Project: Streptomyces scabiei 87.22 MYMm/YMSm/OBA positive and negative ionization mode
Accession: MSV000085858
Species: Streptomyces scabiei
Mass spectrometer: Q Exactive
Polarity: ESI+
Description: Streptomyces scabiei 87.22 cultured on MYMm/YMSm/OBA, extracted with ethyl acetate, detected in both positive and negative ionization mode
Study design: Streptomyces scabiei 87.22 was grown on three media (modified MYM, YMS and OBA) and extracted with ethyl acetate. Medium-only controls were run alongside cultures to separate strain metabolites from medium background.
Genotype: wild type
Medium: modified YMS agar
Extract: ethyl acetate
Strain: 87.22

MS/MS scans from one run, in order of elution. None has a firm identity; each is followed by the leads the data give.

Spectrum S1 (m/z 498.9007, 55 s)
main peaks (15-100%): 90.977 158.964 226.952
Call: Reads as salt cluster ion (C7H3O10F6Na6+). Estimated probability 0.96.

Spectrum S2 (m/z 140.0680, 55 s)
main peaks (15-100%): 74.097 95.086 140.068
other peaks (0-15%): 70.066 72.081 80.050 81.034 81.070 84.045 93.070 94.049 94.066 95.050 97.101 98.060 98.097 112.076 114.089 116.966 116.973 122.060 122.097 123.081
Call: Small ions: 98.060 C5H8NO+, 72.081 C4H10N+.

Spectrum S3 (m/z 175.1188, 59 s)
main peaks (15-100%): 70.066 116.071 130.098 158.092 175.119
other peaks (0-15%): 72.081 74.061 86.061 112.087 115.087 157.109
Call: Losses from the precursor: NH3 to 158.092, CH3NO to 130.098. Fragments: 158.092 C6H12N3O2+, 130.098 C5H12N3O+, 116.071 C5H10NO2+, 112.087 C5H10N3+, 86.061 C4H8NO+, 70.066 C4H8N+. [M+H]+ of C6H14N4O2, probably Arginine, NC(N)=NCCCC(N)C(=O)O. Likely class: Carboxylic acids and derivatives. Estimated probability 0.83.
Possible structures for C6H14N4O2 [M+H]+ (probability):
  Arginine, NC(N)=NCCCC(N)C(=O)O, p=83%
  something else, p=17%

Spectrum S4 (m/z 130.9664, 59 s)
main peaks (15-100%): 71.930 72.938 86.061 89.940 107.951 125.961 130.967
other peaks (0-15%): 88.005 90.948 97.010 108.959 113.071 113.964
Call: Likely inorganic or metal-containing ion. Estimated probability 0.80.

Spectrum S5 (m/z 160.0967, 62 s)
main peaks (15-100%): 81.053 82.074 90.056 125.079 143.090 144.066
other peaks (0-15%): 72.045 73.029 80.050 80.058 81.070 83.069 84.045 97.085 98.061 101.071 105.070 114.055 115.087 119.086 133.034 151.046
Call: Losses from the precursor: C2H6O to 114.055. Fragments: 144.066 C6H10NO3+, 114.055 C5H8NO2+, 90.056 C3H8NO2+, 80.050 C5H6N+. C7H14NO3+; most likely C7H13NO3 as [M+H]+. No structure assigned. Much of the strong signal is not assigned to this ion.

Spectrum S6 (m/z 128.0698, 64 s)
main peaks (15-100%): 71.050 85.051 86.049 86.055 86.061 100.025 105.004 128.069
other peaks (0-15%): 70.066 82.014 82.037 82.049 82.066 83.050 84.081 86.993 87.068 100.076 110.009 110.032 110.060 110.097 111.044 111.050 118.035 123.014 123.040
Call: Losses from the precursor: CO to 100.076, C2H2O to 86.061, CH2O2 to 82.066. Small ions: 110.060 C6H8NO+, 100.076 C5H10NO+, 86.061 C4H8NO+, 84.081 C5H10N+, 82.066 C5H8N+.

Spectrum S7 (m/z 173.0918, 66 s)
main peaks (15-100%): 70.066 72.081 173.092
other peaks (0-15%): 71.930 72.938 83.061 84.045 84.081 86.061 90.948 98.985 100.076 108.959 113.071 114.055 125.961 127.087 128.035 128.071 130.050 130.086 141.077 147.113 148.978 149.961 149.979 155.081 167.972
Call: Losses from the precursor: C2H7N to 128.035, C2H4O2 to 113.071. Fragment formulas: 128.035 C5H6NO3+, 113.071 C5H9N2O+, 84.081 C5H10N+, 84.045 C4H6NO+, 72.081 C4H10N+, 70.066 C4H8N+. C7H13N2O3+; most likely C7H12N2O3 as [M+H]+. No structure assigned. Estimated probability 0.73.

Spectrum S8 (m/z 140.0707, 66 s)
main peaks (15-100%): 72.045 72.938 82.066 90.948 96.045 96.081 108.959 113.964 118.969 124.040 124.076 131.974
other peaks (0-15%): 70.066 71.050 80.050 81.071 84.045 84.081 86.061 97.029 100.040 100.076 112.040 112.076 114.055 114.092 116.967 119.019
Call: Losses from the precursor: CO2 to 96.081. Fragment formulas: 124.040 C6H6NO2+, 82.066 C5H8N+. Best ion formula, uncertain: C7H10NO2+. Much of the strong signal is not assigned to this ion.

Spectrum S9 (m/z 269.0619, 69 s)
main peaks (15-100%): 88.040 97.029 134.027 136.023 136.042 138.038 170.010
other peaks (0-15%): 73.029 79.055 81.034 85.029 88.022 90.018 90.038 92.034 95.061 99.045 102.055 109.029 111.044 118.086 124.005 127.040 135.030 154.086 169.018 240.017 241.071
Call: Tentatively CNC(CSSCC(NC)C(=O)O)C(=O)O (C8H16N2O4S2, [M+H]+). Likely class: Carboxylic acids and derivatives. A better scan would help confirm this. Estimated probability 0.56.
Possible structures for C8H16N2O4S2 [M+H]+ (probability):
  CNC(CSSCC(NC)C(=O)O)C(=O)O, p=56%
  something else, p=44%

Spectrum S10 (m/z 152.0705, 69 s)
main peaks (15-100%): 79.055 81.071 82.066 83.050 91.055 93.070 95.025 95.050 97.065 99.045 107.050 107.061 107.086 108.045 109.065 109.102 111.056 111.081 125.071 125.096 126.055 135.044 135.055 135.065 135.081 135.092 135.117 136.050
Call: Losses from the precursor: NH3 to 135.044, HNCO to 109.065, CH3NO to 107.050. Peaks explained: 82.066 C5H8N+, 79.055 C6H7+. C8H10NO2+; most likely C8H9NO2 as [M+H]+. No structure assigned.

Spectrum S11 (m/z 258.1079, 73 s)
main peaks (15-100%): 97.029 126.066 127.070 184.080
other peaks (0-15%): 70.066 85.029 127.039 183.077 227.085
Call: Losses from the precursor: C5H8O4 to 126.066. Small ions: 126.066 C5H8N3O+, 97.029 C5H5O2+, 85.029 C4H5O2+.

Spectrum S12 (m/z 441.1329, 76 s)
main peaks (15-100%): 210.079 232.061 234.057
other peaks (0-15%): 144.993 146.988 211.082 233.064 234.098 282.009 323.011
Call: Assigned ions: 210.079 C7H16NO4S+, 144.993 C3H6NaO3S+. Best ion formula, uncertain: C14H30N2NaO8S2+. Likely class: Oxazinanes. Estimated probability 0.86.

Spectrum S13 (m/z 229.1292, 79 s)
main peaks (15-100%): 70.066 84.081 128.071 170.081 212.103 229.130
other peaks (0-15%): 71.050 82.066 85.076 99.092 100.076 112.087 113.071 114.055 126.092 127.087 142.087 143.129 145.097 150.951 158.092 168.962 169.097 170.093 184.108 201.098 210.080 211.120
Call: Losses from the precursor: NH3 to 212.103, CH3NO to 184.108. Peaks explained: 212.103 C9H14N3O3+, 70.066 C4H8N+. C9H17N4O3+; most likely C9H16N4O3 as [M+H]+. No structure assigned. Estimated probability 0.77.

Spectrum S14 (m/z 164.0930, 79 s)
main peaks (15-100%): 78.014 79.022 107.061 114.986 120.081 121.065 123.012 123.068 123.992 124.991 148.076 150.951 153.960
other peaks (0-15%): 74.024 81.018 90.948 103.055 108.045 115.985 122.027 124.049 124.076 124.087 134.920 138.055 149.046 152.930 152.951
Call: Small ions: 121.065 C8H9O+, 120.081 C8H10N+, 108.045 C6H6NO+, 107.061 C6H7N2+, 103.055 C8H7+.

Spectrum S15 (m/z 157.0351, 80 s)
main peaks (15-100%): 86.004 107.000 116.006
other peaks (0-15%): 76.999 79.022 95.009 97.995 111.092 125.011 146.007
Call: Best ion formula, uncertain: C4H13O2S2+. The call may need more than this one scan. Much of the strong signal is not assigned to this ion.
